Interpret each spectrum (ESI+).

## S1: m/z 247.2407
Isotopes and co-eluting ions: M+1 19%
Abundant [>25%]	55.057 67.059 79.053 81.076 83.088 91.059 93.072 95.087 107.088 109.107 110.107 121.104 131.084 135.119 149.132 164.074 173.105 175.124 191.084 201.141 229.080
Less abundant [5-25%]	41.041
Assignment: By mass alone: 95.087 C7H11+. No confident formula. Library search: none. Elutes at 0.6 min.

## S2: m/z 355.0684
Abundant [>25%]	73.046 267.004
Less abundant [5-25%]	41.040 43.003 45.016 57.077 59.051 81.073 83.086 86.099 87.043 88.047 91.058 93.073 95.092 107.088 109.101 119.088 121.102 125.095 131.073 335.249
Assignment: By mass alone: 121.102 C9H13+, 107.088 C8H11+, 86.099 C5H12N+, 83.086 C6H11+, 59.051 C3H7O+, 41.040 C3H5+. No confident formula. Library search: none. Elutes at 0.5 min.

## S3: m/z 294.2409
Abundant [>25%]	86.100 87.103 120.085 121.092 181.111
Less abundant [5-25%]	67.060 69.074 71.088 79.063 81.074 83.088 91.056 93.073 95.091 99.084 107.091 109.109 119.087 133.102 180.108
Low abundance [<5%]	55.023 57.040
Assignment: The ion is C16H33NNaO2+. Another ion of the same compound would help confirm this. Much of the strong signal is not assigned to this ion. Elutes at 0.6 min.

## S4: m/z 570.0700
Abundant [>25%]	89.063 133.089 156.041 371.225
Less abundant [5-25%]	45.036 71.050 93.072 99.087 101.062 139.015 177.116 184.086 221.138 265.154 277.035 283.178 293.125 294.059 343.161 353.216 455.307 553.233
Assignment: By mass alone: 101.062 C5H9O2+, 93.072 C7H9+. No confident formula. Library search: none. Elutes at 0.5 min.

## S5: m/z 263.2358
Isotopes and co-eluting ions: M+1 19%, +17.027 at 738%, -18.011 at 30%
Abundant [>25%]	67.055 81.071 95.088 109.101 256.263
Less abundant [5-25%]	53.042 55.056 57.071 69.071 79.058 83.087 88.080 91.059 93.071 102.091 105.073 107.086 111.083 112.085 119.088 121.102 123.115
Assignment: The ion is C18H31O+. Much of the strong signal is not assigned to this ion. Elutes at 0.6 min.

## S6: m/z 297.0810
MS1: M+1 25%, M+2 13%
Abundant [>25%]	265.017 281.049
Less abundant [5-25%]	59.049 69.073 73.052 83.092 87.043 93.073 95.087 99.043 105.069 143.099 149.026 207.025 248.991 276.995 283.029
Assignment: By mass alone: 95.087 C7H11+, 59.049 C3H7O+. No confident formula. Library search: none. Elutes at 0.5 min.

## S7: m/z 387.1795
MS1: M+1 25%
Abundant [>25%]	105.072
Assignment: Ion C22H27O6+, likely [M+H]+ of C22H26O6; structure open. Another ion of the same compound would help confirm this. Elutes at 0.6 min.
Assigned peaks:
- m/z 105.072 C8H9+

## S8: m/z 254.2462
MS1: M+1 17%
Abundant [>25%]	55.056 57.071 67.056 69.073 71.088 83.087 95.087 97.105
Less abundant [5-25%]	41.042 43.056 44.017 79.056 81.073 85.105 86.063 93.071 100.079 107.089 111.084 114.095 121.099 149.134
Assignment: Ion formula probably C16H32NO+. The call may need more than this one scan. Much of the strong signal is not assigned to this ion. Elutes at 0.6 min.

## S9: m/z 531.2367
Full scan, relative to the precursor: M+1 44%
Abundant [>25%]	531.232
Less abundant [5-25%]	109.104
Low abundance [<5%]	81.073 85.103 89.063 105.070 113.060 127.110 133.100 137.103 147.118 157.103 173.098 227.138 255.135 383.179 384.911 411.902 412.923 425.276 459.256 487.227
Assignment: By mass alone: 157.103 C12H13+, 85.103 C6H13+. No confident formula. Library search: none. Elutes at 0.6 min.

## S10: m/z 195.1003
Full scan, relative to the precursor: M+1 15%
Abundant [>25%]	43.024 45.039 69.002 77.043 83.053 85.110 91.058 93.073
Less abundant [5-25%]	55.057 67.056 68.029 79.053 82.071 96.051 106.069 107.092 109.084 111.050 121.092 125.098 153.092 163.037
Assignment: Ion formula probably C11H15O3+. Much of the strong signal is not assigned to this ion. Elutes at 0.6 min.

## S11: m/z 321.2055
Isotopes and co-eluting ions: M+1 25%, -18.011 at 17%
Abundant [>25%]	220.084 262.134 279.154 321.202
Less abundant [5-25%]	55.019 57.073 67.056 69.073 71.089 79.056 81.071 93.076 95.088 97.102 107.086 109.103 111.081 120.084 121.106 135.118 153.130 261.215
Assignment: Neutral losses: C3H9N to 262.134. By mass alone: 153.130 C10H17O+, 109.103 C8H13+, 107.086 C8H11+, 97.102 C7H13+, 81.071 C6H9+, 79.056 C6H7+, 55.019 C3H3O+. No confident formula. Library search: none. Elutes at 0.6 min.

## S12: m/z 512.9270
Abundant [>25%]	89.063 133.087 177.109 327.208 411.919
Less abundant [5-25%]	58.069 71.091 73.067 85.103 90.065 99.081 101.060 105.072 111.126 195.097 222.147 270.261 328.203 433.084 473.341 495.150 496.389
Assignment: By mass alone: 85.103 C6H13+, 73.067 C4H9O+. No confident formula. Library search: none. Elutes at 0.5 min.

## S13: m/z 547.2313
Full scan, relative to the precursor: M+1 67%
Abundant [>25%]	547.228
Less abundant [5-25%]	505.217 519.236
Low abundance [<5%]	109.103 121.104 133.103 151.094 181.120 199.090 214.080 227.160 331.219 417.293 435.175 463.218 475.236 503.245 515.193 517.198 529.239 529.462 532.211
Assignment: Neutral losses: CO2 to 503.245. By mass alone: 133.103 C10H13+, 109.103 C8H13+. No confident formula. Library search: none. Elutes at 0.6 min.

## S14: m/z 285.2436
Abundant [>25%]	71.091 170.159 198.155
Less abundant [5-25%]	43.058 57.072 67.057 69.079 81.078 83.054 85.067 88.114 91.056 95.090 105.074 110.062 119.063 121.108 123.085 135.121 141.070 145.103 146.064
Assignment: No confident formula. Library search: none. Elutes at 0.5 min.

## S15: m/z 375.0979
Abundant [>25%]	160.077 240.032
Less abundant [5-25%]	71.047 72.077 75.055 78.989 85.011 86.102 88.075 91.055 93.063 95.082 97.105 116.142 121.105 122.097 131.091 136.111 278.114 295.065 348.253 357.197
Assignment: By mass alone: 75.055 C2H7N2O+. Formula candidates: C18H19N2O5S+ (score 0.09, explains 54%). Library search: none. Elutes at 0.5 min.

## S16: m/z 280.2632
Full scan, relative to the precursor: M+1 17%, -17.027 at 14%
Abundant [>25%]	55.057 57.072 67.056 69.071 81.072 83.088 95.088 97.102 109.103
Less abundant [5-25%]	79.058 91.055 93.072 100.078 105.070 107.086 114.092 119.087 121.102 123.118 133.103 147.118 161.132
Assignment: Tentatively the lipid FA 18:2 amide (C18H33NO, [M+H]+). Elutes at 0.6 min.
Assigned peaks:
- m/z 69.071 C5H9+
- m/z 81.072 C6H9+
- m/z 91.055 C7H7+
- m/z 93.072 C7H9+
- m/z 97.102 C7H13+
- m/z 100.078 C5H10NO+
- m/z 105.070 C8H9+
- m/z 107.086 C8H11+
- m/z 109.103 C8H13+
- m/z 114.092 C6H12NO+
- m/z 119.087 C9H11+
- m/z 121.102 C9H13+
- m/z 123.118 C9H15+
- m/z 133.103 C10H13+
- m/z 147.118 C11H15+

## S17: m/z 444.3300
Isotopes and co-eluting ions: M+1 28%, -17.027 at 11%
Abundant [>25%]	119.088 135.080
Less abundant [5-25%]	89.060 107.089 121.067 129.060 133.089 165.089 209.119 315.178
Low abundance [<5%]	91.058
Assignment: Ion formula probably C24H46NO6+. The call may need more than this one scan. Much of the strong signal is not assigned to this ion. Elutes at 0.6 min.

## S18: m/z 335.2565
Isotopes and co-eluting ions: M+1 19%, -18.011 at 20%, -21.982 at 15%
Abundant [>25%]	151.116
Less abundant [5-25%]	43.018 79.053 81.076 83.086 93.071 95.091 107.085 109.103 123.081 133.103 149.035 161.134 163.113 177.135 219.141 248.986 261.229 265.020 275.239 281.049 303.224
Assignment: Ion formula probably C21H35O3+. Much of the strong signal is not assigned to this ion. Elutes at 0.5 min.

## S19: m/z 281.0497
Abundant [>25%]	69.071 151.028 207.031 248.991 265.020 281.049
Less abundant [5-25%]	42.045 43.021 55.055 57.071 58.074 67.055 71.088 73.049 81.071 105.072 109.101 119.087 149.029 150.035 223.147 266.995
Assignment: By mass alone: 119.087 C9H11+, 81.071 C6H9+, 71.088 C5H11+, 69.071 C5H9+, 67.055 C5H7+, 57.071 C4H9+, 55.055 C4H7+. No confident formula. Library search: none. Elutes at 0.5 min.

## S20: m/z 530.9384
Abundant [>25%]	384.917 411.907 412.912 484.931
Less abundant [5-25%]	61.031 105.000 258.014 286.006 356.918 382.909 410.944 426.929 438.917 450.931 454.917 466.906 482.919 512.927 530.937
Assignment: Formula candidates: C14H6F3N2O15S+ (score 0.18, explains 94%). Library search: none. Elutes at 0.5 min.

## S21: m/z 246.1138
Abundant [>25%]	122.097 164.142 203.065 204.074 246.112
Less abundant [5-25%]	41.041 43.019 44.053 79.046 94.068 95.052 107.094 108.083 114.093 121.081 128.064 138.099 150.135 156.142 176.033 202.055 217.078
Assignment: By mass alone: 43.019 C2H3O+. No confident formula. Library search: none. Elutes at 0.5 min.

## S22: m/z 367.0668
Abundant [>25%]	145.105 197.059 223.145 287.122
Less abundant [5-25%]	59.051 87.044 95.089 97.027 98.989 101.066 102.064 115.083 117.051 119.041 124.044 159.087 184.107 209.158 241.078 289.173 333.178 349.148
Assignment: By mass alone: 87.044 C4H7O2+, 59.051 C3H7O+. No confident formula. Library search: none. Elutes at 0.5 min.

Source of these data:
Species: Haliotis discus hannai
Mass spectrometer: ABI Sciex 5600 TripleTOF
Treatment: 31 °C acute heat for 3 hours
Material: hepatopancreas
Acclimation: 30 °C for 62 days
Method: positive ion mode, HILIC
This injection: chromatography: HILIC; Acquity UPLC BEH Amide (100 x 2.1mm, 1.7µm); heat exposure: group H exposure to 31°C for 3hours
Study: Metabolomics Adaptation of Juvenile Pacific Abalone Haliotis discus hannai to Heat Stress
